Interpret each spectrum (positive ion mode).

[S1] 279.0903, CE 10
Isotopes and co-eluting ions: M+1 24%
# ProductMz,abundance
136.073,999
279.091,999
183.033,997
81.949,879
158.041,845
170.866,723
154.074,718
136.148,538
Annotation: Best ion formula, uncertain: C18H16OP+. This scan alone may not settle the call. Much of the strong signal is not assigned to this ion. RT 195 s.

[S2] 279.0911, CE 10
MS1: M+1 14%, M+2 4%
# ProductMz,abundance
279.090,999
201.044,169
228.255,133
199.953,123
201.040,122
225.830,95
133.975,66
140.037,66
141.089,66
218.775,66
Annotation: Best ion formula, uncertain: C18H16OP+. RT 196 s.

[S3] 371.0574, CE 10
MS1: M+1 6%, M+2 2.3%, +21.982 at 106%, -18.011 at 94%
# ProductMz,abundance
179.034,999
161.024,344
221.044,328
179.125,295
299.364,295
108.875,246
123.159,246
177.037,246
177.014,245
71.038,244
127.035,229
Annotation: Best ion formula, uncertain: C15H15O11+. Another ion of the same compound would help confirm this. Much of the strong signal is not assigned to this ion. RT 197 s.

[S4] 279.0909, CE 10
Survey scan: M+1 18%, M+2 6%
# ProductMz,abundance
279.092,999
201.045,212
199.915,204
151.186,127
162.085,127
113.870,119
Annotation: [M+H]+ of C18H15OP; a weak lead is Triphenylphosphine oxide, O=P(c1ccccc1)(c1ccccc1)c1ccccc1 or something close to it. RT 197 s.

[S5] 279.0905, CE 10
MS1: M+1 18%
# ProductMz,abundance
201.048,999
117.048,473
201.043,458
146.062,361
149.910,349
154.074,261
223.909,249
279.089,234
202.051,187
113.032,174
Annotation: Best ion formula, uncertain: C18H16OP+. This scan alone may not settle the call. Much of the strong signal is not assigned to this ion. RT 198 s.

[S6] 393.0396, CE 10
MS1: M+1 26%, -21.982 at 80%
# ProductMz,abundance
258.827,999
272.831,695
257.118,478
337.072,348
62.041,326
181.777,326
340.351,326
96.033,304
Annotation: Best ion formula, uncertain: C15H14NaO11+. Another ion of the same compound would help confirm this. Much of the strong signal is not assigned to this ion. RT 198 s.

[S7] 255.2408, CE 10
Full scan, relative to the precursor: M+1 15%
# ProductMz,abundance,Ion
184.169,999,C11H22NO+
185.166,130,
199.959,119,
216.959,119,
127.112,109,C8H15O+
197.884,88,
255.242,63,precursor
185.171,53,
236.809,51,
127.862,44,
150.915,33,
159.120,33,
Annotation: Best ion formula, uncertain: C15H31N2O+. Estimated probability 0.59. RT 199 s.

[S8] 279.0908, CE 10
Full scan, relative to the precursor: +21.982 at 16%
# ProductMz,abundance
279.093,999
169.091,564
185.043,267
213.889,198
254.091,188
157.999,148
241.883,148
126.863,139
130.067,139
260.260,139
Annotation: Best ion formula, uncertain: C18H16OP+. This scan alone may not settle the call. Much of the strong signal is not assigned to this ion. RT 199 s.

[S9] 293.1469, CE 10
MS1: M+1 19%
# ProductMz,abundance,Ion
147.043,999,C9H7O2+
119.049,378,C8H7O+
293.147,95,precursor
84.080,74,C5H10N+
130.087,65,
184.143,56,
230.114,45,
85.083,39,
147.115,39,
130.084,37,
89.039,34,
65.040,33,
148.116,33,
149.045,29,
187.965,29,
148.047,28,
129.104,25,
152.043,25,
Annotation: C15H21N2O4+; most likely C15H20N2O4 as [M+H]+. No structure assigned. Likely class: Cinnamic acids and derivatives. This scan alone may not settle the call. Estimated probability 0.93. RT 201 s.
Ranked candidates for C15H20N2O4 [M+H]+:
NC(CCCCNC(=O)C=Cc1ccc(O)cc1)C(=O)O (in silico): 22%
none of these: 78%

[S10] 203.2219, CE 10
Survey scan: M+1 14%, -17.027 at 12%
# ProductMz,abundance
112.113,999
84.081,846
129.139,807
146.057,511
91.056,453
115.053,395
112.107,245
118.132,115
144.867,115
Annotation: Composition C10H27N4+; not identified further. This scan alone may not settle the call. Much of the strong signal is not assigned to this ion. RT 201 s.

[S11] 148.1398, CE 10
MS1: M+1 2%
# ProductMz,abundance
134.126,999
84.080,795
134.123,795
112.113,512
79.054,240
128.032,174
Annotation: No confident formula. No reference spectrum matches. RT 202 s.

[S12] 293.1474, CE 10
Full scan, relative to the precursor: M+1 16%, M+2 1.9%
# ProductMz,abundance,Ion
147.043,999,C9H7O2+
119.047,230,
293.148,203,precursor
91.052,162,
147.113,129,
148.049,102,
148.112,50,C10H14N+
130.087,42,C6H12NO2+
84.078,41,
149.052,36,
238.219,35,
230.118,25,
65.036,21,
127.084,20,
152.182,20,
Annotation: C15H21N2O4+; most likely C15H20N2O4 as [M+H]+. No structure assigned. This scan alone may not settle the call. Estimated probability 0.92. RT 202 s.
Ranked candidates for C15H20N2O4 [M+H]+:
NC(CCCCNC(=O)C=Cc1ccc(O)cc1)C(=O)O (in silico): 13%
none of these: 87%

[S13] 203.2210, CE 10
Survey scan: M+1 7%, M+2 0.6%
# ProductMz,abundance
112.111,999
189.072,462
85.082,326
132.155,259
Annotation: Composition C10H27N4+; not identified further. This scan alone may not settle the call. Much of the strong signal is not assigned to this ion. RT 202 s.

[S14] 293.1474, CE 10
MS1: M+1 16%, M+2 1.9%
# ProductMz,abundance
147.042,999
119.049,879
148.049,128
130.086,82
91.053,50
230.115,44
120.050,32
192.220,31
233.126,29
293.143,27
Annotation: C15H21N2O4+; most likely C15H20N2O4 as [M+H]+. No structure assigned. RT 202 s.

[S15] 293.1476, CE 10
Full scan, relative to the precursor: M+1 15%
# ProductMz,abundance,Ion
147.044,999,C9H7O2+
119.051,481,
293.145,166,precursor
147.118,146,
148.047,136,
221.796,129,
209.869,86,
91.055,66,
132.055,66,
66.089,50,
91.014,50,
226.876,50,
241.822,50,
66.891,46,
Annotation: C15H21N2O4+; most likely C15H20N2O4 as [M+H]+. No structure assigned. This scan alone may not settle the call. Estimated probability 0.93. RT 203 s.
Ranked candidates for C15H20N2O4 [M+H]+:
NC(CCCCNC(=O)C=Cc1ccc(O)cc1)C(=O)O (in silico): 22%
none of these: 78%

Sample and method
MS platform: Waters SYNAPT G2-S
